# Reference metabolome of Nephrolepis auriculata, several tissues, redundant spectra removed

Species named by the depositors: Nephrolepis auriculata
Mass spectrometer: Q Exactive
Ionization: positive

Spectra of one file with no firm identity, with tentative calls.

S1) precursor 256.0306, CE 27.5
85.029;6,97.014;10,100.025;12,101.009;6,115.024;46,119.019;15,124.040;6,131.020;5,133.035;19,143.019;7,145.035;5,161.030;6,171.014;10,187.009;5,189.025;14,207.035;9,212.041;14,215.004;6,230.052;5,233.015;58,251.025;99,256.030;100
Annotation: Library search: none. No confident formula. Precursor loses CO2 to 212.041.

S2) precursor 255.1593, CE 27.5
55.055;28 = C4H7+,57.034;54 = C3H5O+,67.055;81 = C5H7+,69.071;24 = C5H9+,79.055;75 = C6H7+,81.071;42 = C6H9+,83.050;18 = C5H7O+,91.055;31 = C7H7+,93.071;81 = C7H9+,95.086;12 = C7H11+,97.065;24 = C6H9O+,97.102;15 = C7H13+,98.985;18,107.086;55 = C8H11+,109.102;12 = C8H13+,121.101;16 = C9H13+,135.117;100 = C10H15+,145.101;18 = C11H13+,163.112;15 = C11H15O+ (loss of C3H8O3),181.122;21 = C11H17O2+ (loss of C3H6O2),227.081;13,255.158;47 = C14H23O4+ precursor
Annotation: Likely formula C14H22O4 ([M+H]+, ion C14H23O4+). Confidence 0.72.

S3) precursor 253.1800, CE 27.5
55.055;3 = C4H7+,57.071;2 = C4H9+,67.055;4 = C5H7+,68.998;4 = C3HO2+,69.071;2 = C5H9+,79.055;1 = C6H7+,81.034;2 = C5H5O+,81.071;3 = C6H9+,83.086;1 = C6H11+,87.008;3 = C3H3O3+,91.055;1 = C7H7+,93.070;1 = C7H9+,95.050;1,95.086;2 = C7H11+,98.985;24,109.102;1 = C8H13+,111.008;1 = C5H3O3+,113.023;1 = C5H5O3+,123.044;1,126.031;4 = C6H6O3+•,197.118;1 = C11H17O3+ (loss of C4H8),253.180;100 = C15H25O3+ precursor
Annotation: Ion formula C15H25O3+; adduct and structure open. Class: Pyrans. Confidence 0.99.
